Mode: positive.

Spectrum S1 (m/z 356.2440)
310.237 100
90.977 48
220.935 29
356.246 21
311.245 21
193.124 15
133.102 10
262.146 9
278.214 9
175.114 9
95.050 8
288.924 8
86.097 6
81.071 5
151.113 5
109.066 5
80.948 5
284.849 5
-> Fragments with one fitting formula: 86.097 C5H12N+, 81.071 C6H9+. Retention time: 3.6 min.

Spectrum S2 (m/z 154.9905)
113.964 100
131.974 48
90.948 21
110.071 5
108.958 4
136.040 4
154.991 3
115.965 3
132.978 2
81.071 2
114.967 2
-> Reads as inorganic or metal-containing ion. Retention time: 3.6 min.

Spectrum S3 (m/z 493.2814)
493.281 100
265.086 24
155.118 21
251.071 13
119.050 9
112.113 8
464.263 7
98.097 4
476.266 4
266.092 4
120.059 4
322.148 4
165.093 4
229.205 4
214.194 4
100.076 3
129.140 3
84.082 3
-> Tentatively O=C1C2c3cc(ccc3OC2c2ccc(O)cc2)C2CC(O)=NCCCN1CCCCNCCCN2 or a related isomer (C28H36N4O4, [M+H]+). Retention time: 3.6 min.
Fragment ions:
- 493.281 C28H37N4O4+ (precursor)
- 265.086 C17H13O3+
- 251.071 C16H11O3+
- 155.118 C8H15N2O+
- 129.140 C7H17N2+
- 100.076 C5H10NO+
- 98.097 C6H12N+
- 84.082 C5H10N+
Chance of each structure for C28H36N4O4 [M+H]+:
- O=C1C2c3cc(ccc3OC2c2ccc(O)cc2)C2CC(O)=NCCCN1CCCCNCCCN2, p=35%
- O=C1CC2NCCCNCCCCN(CCCN1)C(=O)C=Cc1ccc(O)c(c1)Oc1ccc2cc1, p=12%
- O=C1CC2NCCCNCCCCN(CCCN1)C(=O)C1c3c(cccc32)OC1c1ccc(O)cc1, p=11%
- O=C1CC2NCCCCNCCCN(CCCN1)C(=O)C1c3cc2ccc3OC1c1ccc(O)cc1, p=6%
- something else, p=36%

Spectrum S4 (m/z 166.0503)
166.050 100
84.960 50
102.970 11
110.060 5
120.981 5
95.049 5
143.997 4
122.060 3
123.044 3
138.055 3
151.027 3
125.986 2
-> Reads as calcium adduct ion (CaC2H12N3O3+). Retention time: 3.6 min.

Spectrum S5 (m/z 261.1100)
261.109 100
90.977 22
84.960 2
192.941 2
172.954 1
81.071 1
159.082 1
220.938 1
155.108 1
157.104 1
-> Reads as inorganic or metal-containing ion. Retention time: 3.7 min.

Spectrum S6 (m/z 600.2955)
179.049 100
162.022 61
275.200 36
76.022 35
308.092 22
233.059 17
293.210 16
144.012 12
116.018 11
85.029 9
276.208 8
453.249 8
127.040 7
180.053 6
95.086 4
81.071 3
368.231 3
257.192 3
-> Best ion formula, uncertain: C28H46N3O9S+. Retention time: 3.7 min.
Fragment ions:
- 453.249 C24H37O8+
- 293.210 C18H29O3+
- 275.200 C18H27O2+
- 162.022 C5H8NO3S+
- 144.012 C5H6NO2S+
- 85.029 C4H5O2+
- 76.022 C2H6NS+

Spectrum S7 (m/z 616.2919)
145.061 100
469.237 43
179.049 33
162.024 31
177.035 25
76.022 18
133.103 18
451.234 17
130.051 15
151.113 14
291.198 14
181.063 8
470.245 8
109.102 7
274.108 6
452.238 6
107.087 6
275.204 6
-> Fragments with one fitting formula: 145.061 C5H9N2O3+, 109.102 C8H13+. Retention time: 3.7 min.

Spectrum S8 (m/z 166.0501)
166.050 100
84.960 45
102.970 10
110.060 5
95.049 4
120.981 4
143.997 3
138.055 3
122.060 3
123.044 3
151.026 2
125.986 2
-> Reads as calcium adduct ion (CaC2H12N3O3+). Retention time: 3.7 min.

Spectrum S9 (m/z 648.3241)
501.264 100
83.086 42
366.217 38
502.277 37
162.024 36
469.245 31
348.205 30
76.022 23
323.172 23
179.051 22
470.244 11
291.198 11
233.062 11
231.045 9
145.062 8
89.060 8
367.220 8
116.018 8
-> Fragments with one fitting formula: 89.060 C4H9O2+, 83.086 C6H11+. Retention time: 3.8 min.

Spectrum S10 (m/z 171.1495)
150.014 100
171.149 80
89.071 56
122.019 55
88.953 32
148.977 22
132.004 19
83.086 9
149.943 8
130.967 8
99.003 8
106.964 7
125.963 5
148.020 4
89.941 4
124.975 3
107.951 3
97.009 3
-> Best ion formula, uncertain: C9H19N2O+. The call may need more than this one scan. Much of the strong signal is not assigned to this ion. Retention time: 3.8 min.

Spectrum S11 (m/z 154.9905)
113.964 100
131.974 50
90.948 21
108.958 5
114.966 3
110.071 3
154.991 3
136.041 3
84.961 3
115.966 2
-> Reads as inorganic or metal-containing ion. Retention time: 3.8 min.

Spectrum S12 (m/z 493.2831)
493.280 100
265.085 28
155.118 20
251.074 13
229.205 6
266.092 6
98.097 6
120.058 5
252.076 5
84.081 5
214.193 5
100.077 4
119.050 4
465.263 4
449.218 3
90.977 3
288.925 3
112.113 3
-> Tentatively O=C1C2c3cc(ccc3OC2c2ccc(O)cc2)C2CC(O)=NCCCN1CCCCNCCCN2 or a related isomer (C28H36N4O4, [M+H]+). Class: 2-arylbenzofuran flavonoids. Retention time: 3.9 min.
Fragment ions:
- 493.280 C28H37N4O4+ (precursor)
- 465.263 C27H35N3O4+•
- 449.218 C25H29N4O4+ loss of C3H8
- 266.092 C15H12N3O2+
- 265.085 C17H13O3+
- 155.118 C8H15N2O+
- 119.050 C8H7O+
- 112.113 C7H14N+
- 100.077 C5H10NO+
- 98.097 C6H12N+
- 84.081 C5H10N+
Chance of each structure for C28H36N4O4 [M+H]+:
- O=C1C2c3cc(ccc3OC2c2ccc(O)cc2)C2CC(O)=NCCCN1CCCCNCCCN2, p=37%
- O=C1CC2NCCCCNCCCN(CCCN1)C(=O)C1c3cc2ccc3OC1c1ccc(O)cc1, p=8%
- O=C1CC2NCCCNCCCCN(CCCN1)C(=O)C=Cc1ccc(O)c(c1)Oc1ccc2cc1, p=8%
- O=C1CC2NCCCNCCCCN(CCCN1)C(=O)C1c3c(cccc32)OC1c1ccc(O)cc1, p=6%
- something else, p=41%

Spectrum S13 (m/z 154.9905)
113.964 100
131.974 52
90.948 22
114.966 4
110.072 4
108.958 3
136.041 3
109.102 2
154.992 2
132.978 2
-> Reads as inorganic or metal-containing ion. Retention time: 3.9 min.

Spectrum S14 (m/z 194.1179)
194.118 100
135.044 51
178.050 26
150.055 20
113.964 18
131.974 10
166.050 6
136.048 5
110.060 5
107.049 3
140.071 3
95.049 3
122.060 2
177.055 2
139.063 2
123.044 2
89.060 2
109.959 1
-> Ion C11H16NO2+, likely [M+H]+ of C11H15NO2; structure open. Retention time: 3.9 min.
Fragment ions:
- 194.118 C11H16NO2+ (precursor)
- 150.055 C8H8NO2+ loss of C3H8
- 140.071 C7H10NO2+ loss of C4H6
- 135.044 C8H7O2+ loss of C3H9N
- 122.060 C7H8NO+ loss of C4H8O
- 110.060 C6H8NO+ loss of C5H8O
- 107.049 C7H7O+ loss of C4H9NO
- 95.049 C6H7O+ loss of C5H9NO

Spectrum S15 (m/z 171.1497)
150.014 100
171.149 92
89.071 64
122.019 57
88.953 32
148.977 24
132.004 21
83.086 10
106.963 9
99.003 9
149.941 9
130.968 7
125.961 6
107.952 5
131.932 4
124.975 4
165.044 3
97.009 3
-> Best ion formula, uncertain: C9H19N2O+. The call may need more than this one scan. Much of the strong signal is not assigned to this ion. Retention time: 3.9 min.

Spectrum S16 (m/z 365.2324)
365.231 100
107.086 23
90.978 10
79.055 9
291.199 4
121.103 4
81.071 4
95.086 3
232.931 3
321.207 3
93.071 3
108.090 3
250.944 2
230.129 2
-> Best ion formula, uncertain: C21H33O5+. Retention time: 3.9 min.
Fragment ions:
- 365.231 C21H33O5+ (precursor)
- 321.207 C19H29O4+ loss of C2H4O
- 107.086 C8H11+
- 95.086 C7H11+
- 81.071 C6H9+
- 79.055 C6H7+

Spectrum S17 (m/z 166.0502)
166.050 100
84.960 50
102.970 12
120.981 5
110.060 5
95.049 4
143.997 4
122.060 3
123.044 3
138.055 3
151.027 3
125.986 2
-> Reads as calcium adduct ion (CaC2H12N3O3+). Retention time: 3.9 min.

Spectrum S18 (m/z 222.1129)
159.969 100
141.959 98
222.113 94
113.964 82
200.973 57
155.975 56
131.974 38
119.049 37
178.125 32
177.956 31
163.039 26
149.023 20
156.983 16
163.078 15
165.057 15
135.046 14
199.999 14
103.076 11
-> Best ion formula, uncertain: C12H16NO3+. A better scan would help confirm this. Much of the strong signal is not assigned to this ion. Retention time: 3.9 min.

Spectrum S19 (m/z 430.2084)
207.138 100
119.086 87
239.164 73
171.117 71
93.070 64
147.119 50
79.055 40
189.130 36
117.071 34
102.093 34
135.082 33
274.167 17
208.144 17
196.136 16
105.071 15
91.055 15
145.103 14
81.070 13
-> Fragments with one fitting formula: 171.117 C13H15+, 119.086 C9H11+, 93.070 C7H9+, 91.055 C7H7+, 81.070 C6H9+. Retention time: 4.0 min.

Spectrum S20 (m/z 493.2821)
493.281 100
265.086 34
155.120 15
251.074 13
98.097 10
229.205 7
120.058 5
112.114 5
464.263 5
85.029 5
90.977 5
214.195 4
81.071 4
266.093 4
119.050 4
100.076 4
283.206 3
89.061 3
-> Tentatively O=C1C2c3cc(ccc3OC2c2ccc(O)cc2)C2CC(O)=NCCCN1CCCCNCCCN2 or a related isomer (C28H36N4O4, [M+H]+). Retention time: 4.0 min.
Fragment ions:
- 493.281 C28H37N4O4+ (precursor)
- 283.206 C20H27O+
- 266.093 C15H12N3O2+
- 265.086 C17H13O3+
- 120.058 C8H8O+•
- 119.050 C8H7O+
- 100.076 C5H10NO+
- 98.097 C6H12N+
- 85.029 C4H5O2+
- 81.071 C6H9+
Chance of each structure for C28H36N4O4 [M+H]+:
- O=C1C2c3cc(ccc3OC2c2ccc(O)cc2)C2CC(O)=NCCCN1CCCCNCCCN2, p=35%
- O=C1CC2NCCCNCCCCN(CCCN1)C(=O)C=Cc1ccc(O)c(c1)Oc1ccc2cc1, p=12%
- O=C1CC2NCCCNCCCCN(CCCN1)C(=O)C1c3c(cccc32)OC1c1ccc(O)cc1, p=11%
- O=C1CC2NCCCCNCCCN(CCCN1)C(=O)C1c3cc2ccc3OC1c1ccc(O)cc1, p=6%
- something else, p=36%

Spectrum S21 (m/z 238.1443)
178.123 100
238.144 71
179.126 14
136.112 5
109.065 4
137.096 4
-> Ion C13H20NO3+, likely [M+H]+ of C13H19NO3; structure open. Retention time: 4.0 min.
Fragment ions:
- 238.144 C13H20NO3+ (precursor)
- 178.123 C11H16NO+ loss of C2H4O2
- 137.096 C9H13O+
- 136.112 C9H14N+
- 109.065 C7H9O+

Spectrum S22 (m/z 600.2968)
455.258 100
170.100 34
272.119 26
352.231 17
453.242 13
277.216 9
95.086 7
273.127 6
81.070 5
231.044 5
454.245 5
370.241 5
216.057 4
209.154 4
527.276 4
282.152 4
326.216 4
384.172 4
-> Fragments with one fitting formula: 95.086 C7H11+, 81.070 C6H9+. Retention time: 4.0 min.

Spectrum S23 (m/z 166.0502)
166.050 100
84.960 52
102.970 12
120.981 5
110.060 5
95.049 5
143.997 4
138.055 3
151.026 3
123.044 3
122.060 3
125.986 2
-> Reads as calcium adduct ion (CaC2H12N3O3+). Retention time: 4.0 min.

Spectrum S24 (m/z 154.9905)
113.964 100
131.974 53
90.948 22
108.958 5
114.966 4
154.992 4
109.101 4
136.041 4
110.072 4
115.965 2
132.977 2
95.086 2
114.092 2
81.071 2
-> Reads as inorganic or metal-containing ion. Retention time: 4.0 min.

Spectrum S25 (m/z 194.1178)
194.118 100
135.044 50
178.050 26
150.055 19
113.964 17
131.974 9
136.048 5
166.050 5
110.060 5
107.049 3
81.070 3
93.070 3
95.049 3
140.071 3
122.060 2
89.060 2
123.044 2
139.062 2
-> Ion C11H16NO2+, likely [M+H]+ of C11H15NO2; structure open. Retention time: 4.0 min.
Fragment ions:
- 194.118 C11H16NO2+ (precursor)
- 150.055 C8H8NO2+ loss of C3H8
- 140.071 C7H10NO2+ loss of C4H6
- 135.044 C8H7O2+ loss of C3H9N
- 122.060 C7H8NO+ loss of C4H8O
- 110.060 C6H8NO+ loss of C5H8O
- 107.049 C7H7O+ loss of C4H9NO
- 95.049 C6H7O+ loss of C5H9NO
- 93.070 C7H9+
- 81.070 C6H9+

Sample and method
Sample origin: Zea mays
Acquired on: Q-Exactive
Preparation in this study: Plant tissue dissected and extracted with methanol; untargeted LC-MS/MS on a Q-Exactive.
Treatment: untreated control
Material: corn plant tissue
Extract: methanol
Dataset: Corn-Bacillus Interaction V
